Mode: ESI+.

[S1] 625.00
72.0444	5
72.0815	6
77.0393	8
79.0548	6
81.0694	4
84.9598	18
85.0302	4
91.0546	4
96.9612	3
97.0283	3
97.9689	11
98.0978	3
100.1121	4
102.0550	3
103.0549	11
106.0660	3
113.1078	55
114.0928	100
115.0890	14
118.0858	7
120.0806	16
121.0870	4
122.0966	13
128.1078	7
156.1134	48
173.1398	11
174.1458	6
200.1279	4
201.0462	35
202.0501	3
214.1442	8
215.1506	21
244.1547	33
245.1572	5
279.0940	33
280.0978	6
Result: Likely inorganic or metal-containing ion. A better scan would help confirm this. Confidence 0.78. Elutes at 108 s.

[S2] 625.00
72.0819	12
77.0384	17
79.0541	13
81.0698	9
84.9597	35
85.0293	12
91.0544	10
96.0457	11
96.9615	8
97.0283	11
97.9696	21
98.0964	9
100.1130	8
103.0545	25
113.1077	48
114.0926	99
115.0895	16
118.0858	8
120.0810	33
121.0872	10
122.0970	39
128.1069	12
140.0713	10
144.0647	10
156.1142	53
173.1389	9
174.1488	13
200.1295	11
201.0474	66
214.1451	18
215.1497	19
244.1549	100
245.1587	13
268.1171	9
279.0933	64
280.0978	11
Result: Likely inorganic or metal-containing ion. A better scan would help confirm this. Confidence 0.78. Elutes at 110 s.

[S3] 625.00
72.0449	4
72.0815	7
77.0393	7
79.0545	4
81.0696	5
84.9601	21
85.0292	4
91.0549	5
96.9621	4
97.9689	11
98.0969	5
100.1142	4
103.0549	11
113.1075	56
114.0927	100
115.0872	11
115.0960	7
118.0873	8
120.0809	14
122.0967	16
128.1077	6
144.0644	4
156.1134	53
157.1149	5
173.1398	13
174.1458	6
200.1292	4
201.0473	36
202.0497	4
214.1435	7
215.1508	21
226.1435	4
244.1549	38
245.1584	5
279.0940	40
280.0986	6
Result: Likely inorganic or metal-containing ion. A better scan would help confirm this. Confidence 0.78. Elutes at 109 s.

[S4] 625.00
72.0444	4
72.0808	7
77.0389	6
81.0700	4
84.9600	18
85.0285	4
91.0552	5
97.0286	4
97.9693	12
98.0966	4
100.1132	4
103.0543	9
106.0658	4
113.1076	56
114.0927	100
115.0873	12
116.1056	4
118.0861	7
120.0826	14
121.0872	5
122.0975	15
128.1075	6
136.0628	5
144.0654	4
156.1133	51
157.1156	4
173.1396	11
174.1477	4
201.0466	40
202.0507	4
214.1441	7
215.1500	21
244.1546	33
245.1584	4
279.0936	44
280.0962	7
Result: Likely inorganic or metal-containing ion. A better scan would help confirm this. Confidence 0.78. Elutes at 107 s.

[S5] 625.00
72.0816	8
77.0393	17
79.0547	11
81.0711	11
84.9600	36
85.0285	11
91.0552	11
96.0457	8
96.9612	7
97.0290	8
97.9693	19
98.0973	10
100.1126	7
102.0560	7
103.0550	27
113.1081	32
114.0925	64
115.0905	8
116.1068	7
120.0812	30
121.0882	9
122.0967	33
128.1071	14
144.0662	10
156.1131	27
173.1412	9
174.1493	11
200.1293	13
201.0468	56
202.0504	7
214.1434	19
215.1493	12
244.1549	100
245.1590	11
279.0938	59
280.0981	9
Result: Likely inorganic or metal-containing ion. A better scan would help confirm this. Confidence 0.78. Elutes at 110 s.

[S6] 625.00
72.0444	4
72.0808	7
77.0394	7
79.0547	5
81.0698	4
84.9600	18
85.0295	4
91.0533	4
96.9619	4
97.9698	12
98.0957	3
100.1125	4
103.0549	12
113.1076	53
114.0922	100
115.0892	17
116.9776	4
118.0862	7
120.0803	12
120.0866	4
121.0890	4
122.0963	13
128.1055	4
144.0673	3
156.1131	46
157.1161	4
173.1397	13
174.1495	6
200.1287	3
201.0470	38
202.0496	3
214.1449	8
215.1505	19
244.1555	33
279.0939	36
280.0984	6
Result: Likely inorganic or metal-containing ion. A better scan would help confirm this. Confidence 0.78. Elutes at 108 s.

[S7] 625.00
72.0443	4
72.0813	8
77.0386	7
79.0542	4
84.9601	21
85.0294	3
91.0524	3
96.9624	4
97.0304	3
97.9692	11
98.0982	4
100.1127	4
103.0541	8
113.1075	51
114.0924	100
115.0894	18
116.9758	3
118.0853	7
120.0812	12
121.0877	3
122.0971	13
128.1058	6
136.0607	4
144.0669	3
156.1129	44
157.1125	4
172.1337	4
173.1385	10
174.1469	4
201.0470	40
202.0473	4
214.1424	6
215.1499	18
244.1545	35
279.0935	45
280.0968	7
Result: Likely inorganic or metal-containing ion. A better scan would help confirm this. Confidence 0.78. Elutes at 107 s.

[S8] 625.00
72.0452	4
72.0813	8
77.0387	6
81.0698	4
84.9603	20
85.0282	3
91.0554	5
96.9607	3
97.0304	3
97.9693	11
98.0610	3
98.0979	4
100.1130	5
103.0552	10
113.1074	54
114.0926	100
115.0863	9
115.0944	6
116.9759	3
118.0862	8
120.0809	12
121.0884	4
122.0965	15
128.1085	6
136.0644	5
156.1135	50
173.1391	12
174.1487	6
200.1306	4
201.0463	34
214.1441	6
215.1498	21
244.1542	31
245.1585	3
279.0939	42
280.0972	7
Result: Likely inorganic or metal-containing ion. A better scan would help confirm this. Confidence 0.78. Elutes at 107 s.

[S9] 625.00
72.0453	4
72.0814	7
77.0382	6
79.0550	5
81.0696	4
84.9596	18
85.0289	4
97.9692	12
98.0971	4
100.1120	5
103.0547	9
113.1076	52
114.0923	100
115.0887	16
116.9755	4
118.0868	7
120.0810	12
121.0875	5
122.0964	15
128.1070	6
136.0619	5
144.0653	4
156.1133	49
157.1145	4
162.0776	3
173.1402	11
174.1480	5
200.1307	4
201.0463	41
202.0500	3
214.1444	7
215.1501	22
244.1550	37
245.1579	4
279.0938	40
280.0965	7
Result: Likely inorganic or metal-containing ion. A better scan would help confirm this. Confidence 0.78. Elutes at 107 s.

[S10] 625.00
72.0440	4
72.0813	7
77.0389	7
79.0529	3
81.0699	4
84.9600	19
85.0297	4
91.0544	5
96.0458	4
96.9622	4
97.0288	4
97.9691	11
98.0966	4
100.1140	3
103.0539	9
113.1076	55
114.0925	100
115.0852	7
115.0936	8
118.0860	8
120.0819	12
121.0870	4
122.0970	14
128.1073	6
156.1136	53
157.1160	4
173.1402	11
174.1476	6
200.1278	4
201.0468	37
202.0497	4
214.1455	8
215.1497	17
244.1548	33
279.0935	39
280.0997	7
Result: Likely inorganic or metal-containing ion. A better scan would help confirm this. Confidence 0.78. Elutes at 108 s.

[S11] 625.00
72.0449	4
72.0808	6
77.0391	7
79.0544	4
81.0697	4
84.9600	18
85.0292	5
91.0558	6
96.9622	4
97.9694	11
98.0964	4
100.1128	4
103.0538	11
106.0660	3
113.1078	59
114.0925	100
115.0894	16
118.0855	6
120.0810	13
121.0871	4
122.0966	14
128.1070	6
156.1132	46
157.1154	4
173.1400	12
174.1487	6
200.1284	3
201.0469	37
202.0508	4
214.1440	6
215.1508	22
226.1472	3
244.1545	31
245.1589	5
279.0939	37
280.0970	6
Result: Likely inorganic or metal-containing ion. A better scan would help confirm this. Confidence 0.78. Elutes at 108 s.

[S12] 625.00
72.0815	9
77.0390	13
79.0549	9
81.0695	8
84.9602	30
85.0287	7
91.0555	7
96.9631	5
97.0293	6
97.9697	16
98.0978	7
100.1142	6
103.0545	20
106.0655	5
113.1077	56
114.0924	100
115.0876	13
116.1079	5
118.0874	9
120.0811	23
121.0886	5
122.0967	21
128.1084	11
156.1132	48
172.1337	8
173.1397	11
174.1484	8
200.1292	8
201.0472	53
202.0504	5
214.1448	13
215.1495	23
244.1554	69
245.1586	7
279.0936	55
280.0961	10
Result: Likely inorganic or metal-containing ion. A better scan would help confirm this. Confidence 0.78. Elutes at 109 s.

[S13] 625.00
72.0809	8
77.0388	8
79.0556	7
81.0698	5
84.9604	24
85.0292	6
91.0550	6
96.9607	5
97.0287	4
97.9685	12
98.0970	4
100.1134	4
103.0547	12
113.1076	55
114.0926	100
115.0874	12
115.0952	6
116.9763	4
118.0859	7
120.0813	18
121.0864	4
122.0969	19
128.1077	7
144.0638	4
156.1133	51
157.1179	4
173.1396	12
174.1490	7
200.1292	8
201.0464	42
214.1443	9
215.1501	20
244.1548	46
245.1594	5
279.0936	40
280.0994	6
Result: Likely inorganic or metal-containing ion. A better scan would help confirm this. Confidence 0.78. Elutes at 109 s.

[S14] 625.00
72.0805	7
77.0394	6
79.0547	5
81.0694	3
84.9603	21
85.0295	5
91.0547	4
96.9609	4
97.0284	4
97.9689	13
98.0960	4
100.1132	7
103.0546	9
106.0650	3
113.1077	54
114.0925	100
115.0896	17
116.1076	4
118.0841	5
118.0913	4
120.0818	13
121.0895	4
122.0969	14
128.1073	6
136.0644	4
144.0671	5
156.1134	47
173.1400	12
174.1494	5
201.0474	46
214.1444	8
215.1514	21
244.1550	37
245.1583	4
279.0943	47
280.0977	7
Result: Likely inorganic or metal-containing ion. A better scan would help confirm this. Confidence 0.78. Elutes at 106 s.

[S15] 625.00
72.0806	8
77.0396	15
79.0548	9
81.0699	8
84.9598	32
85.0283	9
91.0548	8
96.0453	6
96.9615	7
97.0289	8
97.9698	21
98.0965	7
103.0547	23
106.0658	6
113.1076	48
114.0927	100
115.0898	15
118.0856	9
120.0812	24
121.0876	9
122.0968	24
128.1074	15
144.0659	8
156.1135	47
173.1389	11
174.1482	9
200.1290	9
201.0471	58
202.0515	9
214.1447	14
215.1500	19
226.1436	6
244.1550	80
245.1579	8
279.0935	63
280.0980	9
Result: Likely inorganic or metal-containing ion. A better scan would help confirm this. Confidence 0.78. Elutes at 110 s.

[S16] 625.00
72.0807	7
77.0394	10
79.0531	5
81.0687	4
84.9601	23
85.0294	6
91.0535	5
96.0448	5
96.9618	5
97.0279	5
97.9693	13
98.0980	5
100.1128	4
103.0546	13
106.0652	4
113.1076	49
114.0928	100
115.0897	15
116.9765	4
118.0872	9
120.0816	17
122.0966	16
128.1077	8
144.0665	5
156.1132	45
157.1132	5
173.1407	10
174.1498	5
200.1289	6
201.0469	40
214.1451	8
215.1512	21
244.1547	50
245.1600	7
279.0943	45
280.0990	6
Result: Likely inorganic or metal-containing ion. A better scan would help confirm this. Confidence 0.78. Elutes at 109 s.

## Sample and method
Source given for the study: cover crops
Method: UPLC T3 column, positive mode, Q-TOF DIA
Setting: hydroponic
Material: root exudate
Data set: CoverCrop RootExudates LCMS/MS DIA
